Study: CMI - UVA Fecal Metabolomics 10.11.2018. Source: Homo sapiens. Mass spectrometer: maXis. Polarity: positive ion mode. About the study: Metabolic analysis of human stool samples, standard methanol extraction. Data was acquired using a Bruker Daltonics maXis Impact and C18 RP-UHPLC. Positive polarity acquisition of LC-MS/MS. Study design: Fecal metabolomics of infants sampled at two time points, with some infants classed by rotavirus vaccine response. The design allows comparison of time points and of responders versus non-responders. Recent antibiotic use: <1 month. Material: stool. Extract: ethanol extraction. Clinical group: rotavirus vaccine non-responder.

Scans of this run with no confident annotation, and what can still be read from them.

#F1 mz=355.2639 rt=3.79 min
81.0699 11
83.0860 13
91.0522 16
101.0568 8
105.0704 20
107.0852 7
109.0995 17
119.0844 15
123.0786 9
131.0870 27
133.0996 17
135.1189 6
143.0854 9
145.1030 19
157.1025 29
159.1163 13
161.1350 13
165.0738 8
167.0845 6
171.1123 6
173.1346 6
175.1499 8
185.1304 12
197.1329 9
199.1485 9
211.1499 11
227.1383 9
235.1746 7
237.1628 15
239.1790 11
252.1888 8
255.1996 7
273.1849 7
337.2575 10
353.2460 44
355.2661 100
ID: By mass alone: 159.1163 C12H15+, 143.0854 C11H11+, 107.0852 C8H11+, 105.0704 C8H9+, 83.0860 C6H11+, 81.0699 C6H9+. No confident formula. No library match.

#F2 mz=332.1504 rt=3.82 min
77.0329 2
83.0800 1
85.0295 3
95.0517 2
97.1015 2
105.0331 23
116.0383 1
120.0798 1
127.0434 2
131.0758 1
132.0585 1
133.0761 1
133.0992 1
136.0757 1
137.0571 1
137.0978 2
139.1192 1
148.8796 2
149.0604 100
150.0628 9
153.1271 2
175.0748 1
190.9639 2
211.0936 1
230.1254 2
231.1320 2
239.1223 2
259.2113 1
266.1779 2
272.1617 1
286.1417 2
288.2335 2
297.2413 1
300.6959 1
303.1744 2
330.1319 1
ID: Composition C18H22NO5+; not identified further. A better scan would help confirm this. (p = 0.93).
Peaks: 105.0331 C7H5O+ | 149.0604 C9H9O2+ (loss of C9H13NO3)

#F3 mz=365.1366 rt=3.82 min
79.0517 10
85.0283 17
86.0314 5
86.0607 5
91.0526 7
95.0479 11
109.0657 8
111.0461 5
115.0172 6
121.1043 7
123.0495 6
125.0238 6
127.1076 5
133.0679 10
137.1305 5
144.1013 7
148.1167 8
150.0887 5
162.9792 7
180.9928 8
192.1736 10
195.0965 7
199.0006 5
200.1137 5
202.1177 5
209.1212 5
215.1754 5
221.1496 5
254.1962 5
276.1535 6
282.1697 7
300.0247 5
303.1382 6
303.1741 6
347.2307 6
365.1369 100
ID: Tentative composition C20H22NaO5+. A better scan would help confirm this.

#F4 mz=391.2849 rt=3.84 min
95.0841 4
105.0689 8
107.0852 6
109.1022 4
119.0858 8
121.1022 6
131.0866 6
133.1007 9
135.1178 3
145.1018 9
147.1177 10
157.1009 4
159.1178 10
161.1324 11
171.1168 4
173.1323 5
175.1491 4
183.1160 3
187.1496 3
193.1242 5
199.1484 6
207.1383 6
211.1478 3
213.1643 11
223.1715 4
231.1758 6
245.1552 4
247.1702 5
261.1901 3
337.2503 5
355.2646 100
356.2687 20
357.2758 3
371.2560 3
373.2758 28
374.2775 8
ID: Composition C24H39O4+; not identified further. A better scan would help confirm this.

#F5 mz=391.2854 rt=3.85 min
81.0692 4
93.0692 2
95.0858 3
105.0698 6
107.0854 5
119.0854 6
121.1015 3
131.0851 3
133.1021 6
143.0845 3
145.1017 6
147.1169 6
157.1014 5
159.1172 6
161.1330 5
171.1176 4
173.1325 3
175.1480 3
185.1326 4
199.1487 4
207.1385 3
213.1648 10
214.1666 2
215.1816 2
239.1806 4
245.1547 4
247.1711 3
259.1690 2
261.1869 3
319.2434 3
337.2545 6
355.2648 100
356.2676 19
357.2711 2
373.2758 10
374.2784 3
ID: Composition C24H39O4+; not identified further. A better scan would help confirm this.

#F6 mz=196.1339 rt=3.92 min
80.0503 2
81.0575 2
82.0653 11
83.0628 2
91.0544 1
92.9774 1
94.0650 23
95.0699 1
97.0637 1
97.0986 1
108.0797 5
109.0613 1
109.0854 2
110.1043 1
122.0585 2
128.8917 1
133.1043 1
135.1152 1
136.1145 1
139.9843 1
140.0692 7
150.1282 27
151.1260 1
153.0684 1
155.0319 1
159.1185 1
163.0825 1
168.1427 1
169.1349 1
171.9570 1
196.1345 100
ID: Tentative composition C11H18NO2+. A better scan would help confirm this. (p = 0.90).
Peaks: 80.0503 C5H6N+ (loss of C6H12O2) | 82.0653 C5H8N+ (loss of C6H10O2) | 94.0650 C6H8N+ (loss of C5H10O2) | 150.1282 C10H16N+ (loss of CH2O2) | 196.1345 precursor

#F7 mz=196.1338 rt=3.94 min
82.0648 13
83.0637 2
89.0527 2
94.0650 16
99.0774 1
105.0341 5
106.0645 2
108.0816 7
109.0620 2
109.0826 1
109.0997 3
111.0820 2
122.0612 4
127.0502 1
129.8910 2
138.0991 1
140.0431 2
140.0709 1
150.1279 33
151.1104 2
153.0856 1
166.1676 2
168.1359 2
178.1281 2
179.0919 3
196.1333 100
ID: Tentative composition C11H18NO2+. A better scan would help confirm this. (p = 0.90).
Peaks: 82.0648 C5H8N+ (loss of C6H10O2) | 94.0650 C6H8N+ (loss of C5H10O2) | 105.0341 C7H5O+ (loss of C4H13NO) | 106.0645 C7H8N+ (loss of C4H10O2) | 108.0816 C7H10N+ (loss of C4H8O2) | 140.0709 C7H10NO2+ (loss of C4H8) | 150.1279 C10H16N+ (loss of CH2O2) | 196.1333 precursor

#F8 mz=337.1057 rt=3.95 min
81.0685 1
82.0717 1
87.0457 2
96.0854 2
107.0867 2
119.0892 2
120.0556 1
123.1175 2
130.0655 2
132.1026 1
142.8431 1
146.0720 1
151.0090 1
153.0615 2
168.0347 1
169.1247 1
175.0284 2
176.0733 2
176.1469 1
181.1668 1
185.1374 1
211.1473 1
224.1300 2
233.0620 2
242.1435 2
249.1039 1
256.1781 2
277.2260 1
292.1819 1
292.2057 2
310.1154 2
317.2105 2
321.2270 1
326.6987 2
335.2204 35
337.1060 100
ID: Tentative composition C18H18NaO5+. This ion alone may not settle the call.

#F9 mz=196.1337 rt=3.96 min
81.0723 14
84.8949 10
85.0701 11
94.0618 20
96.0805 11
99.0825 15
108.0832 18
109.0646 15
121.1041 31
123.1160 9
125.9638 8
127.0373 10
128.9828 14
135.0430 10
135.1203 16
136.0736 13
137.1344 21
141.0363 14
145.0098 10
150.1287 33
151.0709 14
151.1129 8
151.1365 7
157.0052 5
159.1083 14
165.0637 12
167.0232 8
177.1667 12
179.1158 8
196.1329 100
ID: Composition C11H18NO2+; not identified further. Some main peaks are unassigned, so the spectrum may be mixed.

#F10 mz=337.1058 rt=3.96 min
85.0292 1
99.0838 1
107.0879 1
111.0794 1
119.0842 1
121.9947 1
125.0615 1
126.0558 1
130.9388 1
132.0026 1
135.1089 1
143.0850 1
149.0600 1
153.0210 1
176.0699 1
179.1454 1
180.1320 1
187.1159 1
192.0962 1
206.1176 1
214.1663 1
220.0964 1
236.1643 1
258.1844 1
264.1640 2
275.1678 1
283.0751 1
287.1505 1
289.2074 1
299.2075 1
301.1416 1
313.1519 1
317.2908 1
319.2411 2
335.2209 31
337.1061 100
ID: Tentative composition C18H18NaO5+. This ion alone may not settle the call.

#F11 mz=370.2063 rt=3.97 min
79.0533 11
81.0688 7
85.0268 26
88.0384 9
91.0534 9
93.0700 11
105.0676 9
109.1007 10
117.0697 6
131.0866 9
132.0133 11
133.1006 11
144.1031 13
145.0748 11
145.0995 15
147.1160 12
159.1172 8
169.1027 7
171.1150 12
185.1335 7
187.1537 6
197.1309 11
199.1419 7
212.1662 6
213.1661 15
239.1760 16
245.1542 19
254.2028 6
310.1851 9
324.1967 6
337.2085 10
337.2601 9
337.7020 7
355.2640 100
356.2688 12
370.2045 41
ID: Tentative composition C19H32NO4S+. A better scan would help confirm this. Some main peaks are unassigned, so the spectrum may be mixed.

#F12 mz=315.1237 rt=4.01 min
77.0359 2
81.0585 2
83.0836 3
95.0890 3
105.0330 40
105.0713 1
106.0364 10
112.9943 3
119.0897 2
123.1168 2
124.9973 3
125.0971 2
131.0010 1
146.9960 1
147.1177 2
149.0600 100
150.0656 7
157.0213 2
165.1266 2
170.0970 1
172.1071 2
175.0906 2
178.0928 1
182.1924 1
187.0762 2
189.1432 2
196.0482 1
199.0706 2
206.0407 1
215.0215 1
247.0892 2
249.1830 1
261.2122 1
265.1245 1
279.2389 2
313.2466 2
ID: Tentatively Diethylene glycol dibenzoate, O=C(OCCOCCOC(=O)c1ccccc1)c1ccccc1 or a related isomer (C18H18O5, [M+H]+). A better scan would help confirm this. (p = 0.62).
Peaks: 105.0330 C7H5O+ | 149.0600 C9H9O2+ (loss of C9H10O3)
Candidates for C18H18O5 [M+H]+, with the chance of each: Diethylene glycol dibenzoate, O=C(OCCOCCOC(=O)c1ccccc1)c1ccccc1, p=0.40 | something else, p=0.60

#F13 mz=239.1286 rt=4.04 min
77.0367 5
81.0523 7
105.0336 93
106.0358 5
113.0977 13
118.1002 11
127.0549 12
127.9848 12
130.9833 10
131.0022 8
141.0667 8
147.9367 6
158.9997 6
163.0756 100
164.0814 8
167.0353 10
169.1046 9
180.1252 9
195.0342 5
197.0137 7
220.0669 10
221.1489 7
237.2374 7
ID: Ion C13H19O4+, likely [M+H]+ of C13H18O4; structure open. Likely class: Benzene and substituted derivatives. A better scan would help confirm this. (p = 0.93).
Peaks: 105.0336 C7H5O+ (loss of C6H14O3) | 127.0549 C10H7+ (loss of C3H12O4) | 163.0756 C10H11O2+ (loss of C3H8O2)
Candidates for C13H18O4 [M+H]+, with the chance of each: 1-(2-hydroxypropoxy)propan-2-yl benzoate, CC(O)COCC(C)OC(=O)c1ccccc1, p=0.30 | 3-(3-hydroxypropoxy)propyl benzoate, O=C(OCCCOCCCO)c1ccccc1, p=0.11 | 2-(2-hydroxypropoxy)propyl benzoate, CC(O)COC(C)COC(=O)c1ccccc1, p=0.05 | 1-(1-hydroxypropan-2-yloxy)propan-2-yl benzoate, CC(CO)OCC(C)OC(=O)c1ccccc1, p=0.05 | 2-(1-hydroxypropan-2-yloxy)propyl benzoate, CC(CO)OC(C)COC(=O)c1ccccc1, p=0.03 | something else, p=0.46

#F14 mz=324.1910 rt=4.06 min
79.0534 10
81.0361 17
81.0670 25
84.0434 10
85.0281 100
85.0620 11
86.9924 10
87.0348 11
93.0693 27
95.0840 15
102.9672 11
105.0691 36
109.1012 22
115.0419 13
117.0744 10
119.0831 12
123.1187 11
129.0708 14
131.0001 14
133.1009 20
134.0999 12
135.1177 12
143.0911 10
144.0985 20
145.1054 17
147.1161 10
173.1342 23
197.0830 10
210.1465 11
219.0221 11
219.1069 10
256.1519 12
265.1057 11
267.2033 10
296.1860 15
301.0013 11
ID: By mass alone: 147.1161 C11H15+, 133.1009 C10H13+, 109.1012 C8H13+, 105.0691 C8H9+, 93.0693 C7H9+, 85.0281 C4H5O2+. No confident formula. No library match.

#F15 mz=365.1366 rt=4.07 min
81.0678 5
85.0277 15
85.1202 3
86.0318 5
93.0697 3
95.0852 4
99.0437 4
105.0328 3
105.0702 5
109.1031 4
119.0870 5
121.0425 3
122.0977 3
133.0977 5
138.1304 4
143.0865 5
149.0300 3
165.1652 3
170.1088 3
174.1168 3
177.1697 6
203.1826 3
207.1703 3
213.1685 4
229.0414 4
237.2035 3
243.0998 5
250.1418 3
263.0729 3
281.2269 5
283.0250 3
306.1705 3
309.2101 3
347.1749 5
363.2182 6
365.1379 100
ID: By mass alone: 105.0702 C8H9+, 99.0437 C5H7O2+, 95.0852 C7H11+, 93.0697 C7H9+, 85.0277 C4H5O2+. No confident formula. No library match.

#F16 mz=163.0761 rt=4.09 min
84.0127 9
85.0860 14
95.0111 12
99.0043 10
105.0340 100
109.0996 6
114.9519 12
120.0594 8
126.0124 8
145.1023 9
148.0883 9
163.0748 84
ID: Ion C10H11O2+, likely [M+H]+ of C10H10O2; structure open. (p = 0.75).
Peaks: 105.0340 C7H5O+ (loss of C3H6O) | 163.0748 precursor
Candidates for C10H10O2 [M+H]+, with the chance of each: Allyl benzoate, C=CCOC(=O)c1ccccc1, p=0.33 | 3-methyl-2,4-benzodioxepine, CC1OC=c2ccccc2=CO1, p=0.05 | Benzoylacetone, CC(=O)CC(=O)c1ccccc1, p=0.05 | something else, p=0.57
